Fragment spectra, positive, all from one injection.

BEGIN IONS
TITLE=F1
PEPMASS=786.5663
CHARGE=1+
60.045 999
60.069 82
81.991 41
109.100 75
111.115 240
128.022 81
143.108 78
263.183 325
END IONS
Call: A weak lead: PS O-37:3, C43H80NO9P, [M+H]+. Elutes at 457 s.
Peaks:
  60.045 C2H6NO+
  111.115 C8H15+
  263.183 C13H27O5+

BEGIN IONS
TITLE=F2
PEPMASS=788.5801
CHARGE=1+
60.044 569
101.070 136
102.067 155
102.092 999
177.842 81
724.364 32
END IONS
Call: Fragments with one fitting formula: 102.092 C5H12NO+, 101.070 C4H9N2O+, 60.044 C2H6NO+. Elutes at 451 s.

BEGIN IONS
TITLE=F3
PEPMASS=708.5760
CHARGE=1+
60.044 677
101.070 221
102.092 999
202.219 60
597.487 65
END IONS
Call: Fragments with one fitting formula: 102.092 C5H12NO+, 101.070 C4H9N2O+, 60.044 C2H6NO+. Elutes at 429 s.

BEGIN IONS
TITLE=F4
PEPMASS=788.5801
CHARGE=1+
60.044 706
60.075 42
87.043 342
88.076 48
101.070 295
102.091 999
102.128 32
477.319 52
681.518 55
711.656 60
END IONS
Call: Fragments with one fitting formula: 101.070 C4H9N2O+, 87.043 C4H7O2+, 60.044 C2H6NO+. Elutes at 454 s.

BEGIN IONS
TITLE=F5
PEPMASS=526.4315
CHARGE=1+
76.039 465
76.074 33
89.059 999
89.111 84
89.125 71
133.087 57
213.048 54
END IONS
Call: Composition C27H60NO8+; not identified further. A better scan would help confirm this. Elutes at 450 s.

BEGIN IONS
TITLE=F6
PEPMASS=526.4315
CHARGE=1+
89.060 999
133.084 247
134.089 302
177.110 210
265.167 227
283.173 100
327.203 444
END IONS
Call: C27H60NO8+; most likely C27H56O8 as [M+NH4]+. No structure assigned. Likely class: Organooxygen compounds. Elutes at 456 s.
Ranked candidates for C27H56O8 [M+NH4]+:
  0.12 CCCCCCCCCCCCCOCCOCCOCCOCCOCCOCCOCCO
  0.06 CCCCCCCCCCCC(C)OCCOCCOCCOCCOCCOCCOCCO (in silico)
  0.82 other
Peaks:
  283.173 C12H27O7+

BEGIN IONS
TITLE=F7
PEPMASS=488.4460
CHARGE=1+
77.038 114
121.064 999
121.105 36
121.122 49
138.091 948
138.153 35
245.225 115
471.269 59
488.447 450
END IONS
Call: Tentatively N-Tetracosanoyltyramine, CCCCCCCCCCCCCCCCCCCCCCCC(=O)NCCc1ccc(O)cc1 or a related isomer (C32H57NO2, [M+H]+). Elutes at 435 s.
Ranked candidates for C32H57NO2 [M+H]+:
  0.66 N-Tetracosanoyltyramine, CCCCCCCCCCCCCCCCCCCCCCCC(=O)NCCc1ccc(O)cc1
  0.34 other
Peaks:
  77.038 C6H5+
  121.064 C8H9O+
  138.091 C8H12NO+
  245.225 C18H29+
  488.447 C32H58NO2+ (precursor)

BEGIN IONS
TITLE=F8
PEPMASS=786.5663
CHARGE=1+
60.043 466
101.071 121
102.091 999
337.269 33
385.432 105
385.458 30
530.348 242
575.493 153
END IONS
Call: Fragments with one fitting formula: 101.071 C4H9N2O+, 60.043 C2H6NO+. Elutes at 457 s.

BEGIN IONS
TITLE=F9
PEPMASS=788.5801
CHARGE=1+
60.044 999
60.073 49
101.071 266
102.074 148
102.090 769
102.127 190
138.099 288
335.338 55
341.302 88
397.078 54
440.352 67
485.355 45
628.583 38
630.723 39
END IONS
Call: Fragments with one fitting formula: 102.127 C6H16N+, 101.071 C4H9N2O+, 60.044 C2H6NO+. Elutes at 438 s.

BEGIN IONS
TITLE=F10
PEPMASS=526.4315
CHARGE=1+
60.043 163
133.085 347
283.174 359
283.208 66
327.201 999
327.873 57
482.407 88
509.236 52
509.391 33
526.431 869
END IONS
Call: C27H60NO8+; most likely C27H56O8 as [M+NH4]+. No structure assigned. A better scan would help confirm this. Elutes at 450 s.
Ranked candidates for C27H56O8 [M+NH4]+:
  0.10 CCCCCCCCCCCCCOCCOCCOCCOCCOCCOCCOCCO
  0.09 CCCCCCCCCCCC(C)OCCOCCOCCOCCOCCOCCOCCO (in silico)
  0.04 CC(C)CCCCCCCCCCOCCOCCOCCOCCOCCOCCOCCO
  0.04 CCCCC(CCCC)(CCCC)OCCOCCOCCOCCOCCOCCOCCO
  0.73 other
Peaks:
  283.174 C12H27O7+
  327.201 C14H31O8+
  526.431 C27H60NO8+ (precursor)

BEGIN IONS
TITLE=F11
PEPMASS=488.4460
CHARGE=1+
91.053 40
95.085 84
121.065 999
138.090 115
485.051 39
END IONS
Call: Tentatively N-Tetracosanoyltyramine, CCCCCCCCCCCCCCCCCCCCCCCC(=O)NCCc1ccc(O)cc1 or a related isomer (C32H57NO2, [M+H]+). Elutes at 439 s.
Ranked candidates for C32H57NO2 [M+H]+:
  0.35 N-Tetracosanoyltyramine, CCCCCCCCCCCCCCCCCCCCCCCC(=O)NCCc1ccc(O)cc1
  0.04 N-(4-hydroxyphenyl)hexacosanamide, CCCCCCCCCCCCCCCCCCCCCCCCCC(=O)Nc1ccc(O)cc1
  0.61 other
Peaks:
  95.085 C7H11+
  121.065 C8H9O+
  138.090 C8H12NO+

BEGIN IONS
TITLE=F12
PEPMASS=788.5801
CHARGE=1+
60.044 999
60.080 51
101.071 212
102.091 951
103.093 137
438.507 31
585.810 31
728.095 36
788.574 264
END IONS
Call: Fragments with one fitting formula: 101.071 C4H9N2O+, 60.080 C3H10N+, 60.044 C2H6NO+. Elutes at 458 s.

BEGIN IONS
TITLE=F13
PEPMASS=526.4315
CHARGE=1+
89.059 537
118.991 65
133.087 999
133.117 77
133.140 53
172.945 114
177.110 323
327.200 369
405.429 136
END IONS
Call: Composition C27H60NO8+; not identified further. A better scan would help confirm this. Elutes at 445 s.

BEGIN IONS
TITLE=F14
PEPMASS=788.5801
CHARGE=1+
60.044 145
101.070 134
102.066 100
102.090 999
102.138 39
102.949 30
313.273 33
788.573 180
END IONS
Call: Fragments with one fitting formula: 101.070 C4H9N2O+, 60.044 C2H6NO+. Elutes at 454 s.

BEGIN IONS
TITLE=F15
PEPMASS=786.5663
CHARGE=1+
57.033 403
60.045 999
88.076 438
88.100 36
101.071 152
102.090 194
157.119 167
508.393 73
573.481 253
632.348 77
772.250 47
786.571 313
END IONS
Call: Fragments with one fitting formula: 101.071 C4H9N2O+, 88.076 C4H10NO+, 60.045 C2H6NO+, 57.033 C3H5O+. Elutes at 434 s.

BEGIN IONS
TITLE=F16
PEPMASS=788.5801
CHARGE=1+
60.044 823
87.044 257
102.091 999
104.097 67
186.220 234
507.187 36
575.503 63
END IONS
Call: Fragments with one fitting formula: 87.044 C4H7O2+, 60.044 C2H6NO+. Elutes at 441 s.

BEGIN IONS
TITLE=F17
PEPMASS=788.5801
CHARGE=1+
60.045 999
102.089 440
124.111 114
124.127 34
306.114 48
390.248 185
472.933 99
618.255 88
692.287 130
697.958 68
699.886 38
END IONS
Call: Fragments with one fitting formula: 124.111 C8H14N+, 60.045 C2H6NO+. Elutes at 438 s.

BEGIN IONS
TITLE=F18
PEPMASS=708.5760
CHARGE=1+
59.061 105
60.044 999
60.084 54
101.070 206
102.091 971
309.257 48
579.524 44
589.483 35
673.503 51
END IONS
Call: Fragments with one fitting formula: 101.070 C4H9N2O+, 60.044 C2H6NO+, 59.061 C2H7N2+. Elutes at 432 s.

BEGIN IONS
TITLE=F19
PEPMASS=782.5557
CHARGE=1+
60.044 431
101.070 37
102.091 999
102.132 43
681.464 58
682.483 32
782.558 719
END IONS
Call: Fragments with one fitting formula: 102.091 C5H12NO+, 60.044 C2H6NO+. Elutes at 429 s.

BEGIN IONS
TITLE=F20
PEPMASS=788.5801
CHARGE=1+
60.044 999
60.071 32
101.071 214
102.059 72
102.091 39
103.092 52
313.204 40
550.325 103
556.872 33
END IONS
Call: Fragments with one fitting formula: 101.071 C4H9N2O+, 60.044 C2H6NO+. Elutes at 441 s.

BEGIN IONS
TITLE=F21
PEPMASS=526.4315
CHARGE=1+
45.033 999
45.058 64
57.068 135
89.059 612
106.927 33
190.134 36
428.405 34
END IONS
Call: C27H60NO8+; most likely C27H56O8 as [M+NH4]+. No structure assigned. Elutes at 456 s.
Ranked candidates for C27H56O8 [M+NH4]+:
  0.21 CCCCCCCCCCCCCOCCOCCOCCOCCOCCOCCOCCO
  0.79 other
Peaks:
  45.033 C2H5O+

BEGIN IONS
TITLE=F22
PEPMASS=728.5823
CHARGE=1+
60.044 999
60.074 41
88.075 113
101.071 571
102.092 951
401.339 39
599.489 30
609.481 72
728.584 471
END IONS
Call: Fragments with one fitting formula: 102.092 C5H12NO+, 101.071 C4H9N2O+, 88.075 C4H10NO+, 60.044 C2H6NO+. Elutes at 453 s.

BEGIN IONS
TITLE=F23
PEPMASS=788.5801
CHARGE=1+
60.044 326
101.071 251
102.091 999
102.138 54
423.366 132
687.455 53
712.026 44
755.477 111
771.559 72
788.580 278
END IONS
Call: Fragments with one fitting formula: 102.091 C5H12NO+, 101.071 C4H9N2O+, 60.044 C2H6NO+. Elutes at 441 s.

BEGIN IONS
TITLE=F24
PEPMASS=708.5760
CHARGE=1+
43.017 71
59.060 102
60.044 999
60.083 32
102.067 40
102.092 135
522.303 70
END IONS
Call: Fragments with one fitting formula: 102.092 C5H12NO+, 60.044 C2H6NO+, 59.060 C2H7N2+, 43.017 C2H3O+. Elutes at 430 s.

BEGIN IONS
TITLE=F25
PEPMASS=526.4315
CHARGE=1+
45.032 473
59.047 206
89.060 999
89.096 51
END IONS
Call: Ion formula probably C27H60NO8+. A better scan would help confirm this. Elutes at 443 s.
Ranked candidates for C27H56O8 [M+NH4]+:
  0.11 CCCCCCCCCCCCCOCCOCCOCCOCCOCCOCCOCCO
  0.03 CCCCCCCCCCCC(C)OCCOCCOCCOCCOCCOCCOCCO (in silico)
  0.03 CC(C)CCCCCCCCCCOCCOCCOCCOCCOCCOCCOCCO
  0.83 other
Peaks:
  45.032 C2H5O+
  89.096 C5H13O+

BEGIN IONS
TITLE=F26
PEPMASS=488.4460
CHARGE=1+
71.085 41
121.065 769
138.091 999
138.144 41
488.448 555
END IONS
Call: Candidate ion formulas, none certain: C32H58NO2+ (82% of fragment height). If right, neutral C32H57NO2, [M+H]+. Under C32H58NO2+: peaks explained: 138.091 C8H12NO+, 121.065 C8H9O+, 71.085 C5H11+. Elutes at 437 s.

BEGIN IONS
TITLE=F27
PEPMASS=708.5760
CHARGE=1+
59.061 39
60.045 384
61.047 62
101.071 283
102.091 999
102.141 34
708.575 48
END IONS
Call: Fragments with one fitting formula: 102.091 C5H12NO+, 101.071 C4H9N2O+, 60.045 C2H6NO+. Elutes at 432 s.

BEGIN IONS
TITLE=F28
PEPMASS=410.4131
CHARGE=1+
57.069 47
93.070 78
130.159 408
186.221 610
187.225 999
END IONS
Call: Fragments with one fitting formula: 130.159 C8H20N+, 93.070 C7H9+. Elutes at 440 s.

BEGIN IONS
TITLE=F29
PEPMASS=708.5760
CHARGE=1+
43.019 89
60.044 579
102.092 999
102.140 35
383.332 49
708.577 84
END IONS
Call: Fragments with one fitting formula: 102.092 C5H12NO+, 60.044 C2H6NO+, 43.019 C2H3O+. Elutes at 433 s.

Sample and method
Organism or sample type: Thapsia garganica
Preparation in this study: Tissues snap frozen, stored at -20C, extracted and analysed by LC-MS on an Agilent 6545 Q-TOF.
Title: Thapsia Chemical Defense
